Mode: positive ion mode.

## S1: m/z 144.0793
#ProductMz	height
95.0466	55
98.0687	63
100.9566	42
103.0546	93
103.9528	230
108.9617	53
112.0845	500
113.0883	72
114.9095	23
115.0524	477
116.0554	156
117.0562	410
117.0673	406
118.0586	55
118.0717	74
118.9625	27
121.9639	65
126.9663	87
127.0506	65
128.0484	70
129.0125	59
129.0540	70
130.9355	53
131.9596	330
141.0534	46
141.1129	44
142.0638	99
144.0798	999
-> Tentative composition C10H10N+. tR 805 s.

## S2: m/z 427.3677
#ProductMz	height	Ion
144.0793	999	C10H10N+
145.0840	70
158.9640	243
161.1073	38
226.9514	172
427.3660	54	C28H47N2O+ precursor
-> [M+H]+ of C28H46N2O; a weak lead is Tryptamide 426.4, CCCCCCCCCCCCCCCCCC(=O)NCCc1c[nH]c2ccccc12 or something close to it. Class: Indoles and derivatives. tR 852 s.
Structure candidates for C28H46N2O [M+H]+, most likely first: Tryptamide 426.4, CCCCCCCCCCCCCCCCCC(=O)NCCc1c[nH]c2ccccc12: 0.46 | none of these: 0.54

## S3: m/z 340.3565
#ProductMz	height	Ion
95.0844	37
102.0895	74	C5H12NO+
102.1267	33
116.1052	37
238.2532	78	C16H32N+
256.2626	999	C16H34NO+ (C6H12 lost)
257.2653	181
298.3096	715	C19H40NO+ (C3H6 lost)
299.3136	92
340.3568	975	C22H46NO+ precursor
-> Likely formula C22H45NO ([M+H]+, ion C22H46NO+). Class: Fatty Acyls. tR 889 s.
Structure candidates for C22H45NO [M+H]+, most likely first: N-hexylhexadecanamide, CCCCCCCCCCCCCCCC(=O)NCCCCCC: 0.13 | none of these: 0.87

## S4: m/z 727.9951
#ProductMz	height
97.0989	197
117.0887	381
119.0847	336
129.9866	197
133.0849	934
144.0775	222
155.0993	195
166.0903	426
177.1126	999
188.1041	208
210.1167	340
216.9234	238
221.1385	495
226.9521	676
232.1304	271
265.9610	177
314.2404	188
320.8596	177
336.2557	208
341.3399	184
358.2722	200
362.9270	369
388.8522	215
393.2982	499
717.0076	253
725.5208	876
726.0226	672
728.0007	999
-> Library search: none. Formula: undetermined. Fragments with one fitting formula: 97.0989 C7H13+. tR 857 s.

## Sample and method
Sample origin: Xenorhabdus
MS platform: impact
Preparation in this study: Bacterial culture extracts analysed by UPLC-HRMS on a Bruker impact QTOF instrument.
Project: Xenorhabdus Photorhabdus GoetheUni
Repository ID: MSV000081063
